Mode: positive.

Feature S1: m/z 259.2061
160.129(0.163)  189.127(1.000)(C13H17O+)  190.132(0.088)
200.197(0.118)  259.202(0.140)(precursor)
Identity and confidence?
C18H27O+; most likely C18H26O as [M+H]+. No structure assigned. Estimated probability 0.81. tR 7.0 min.
Ranked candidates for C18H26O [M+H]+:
- 35% Versalide, CCc1cc2c(cc1C(C)=O)C(C)(C)CCC2(C)C
- 4% traseolide, CC(=O)c1cc2c(cc1C)C(C)(C)C(C)C2C(C)C
- 61% none of these

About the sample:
Organism: Homo sapiens
Mass spectrometer: maXis
Preparation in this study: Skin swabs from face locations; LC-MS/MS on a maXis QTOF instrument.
This injection: run type: standard; material: Colgate facial cleanser product, diluted 1 to 10
Dataset: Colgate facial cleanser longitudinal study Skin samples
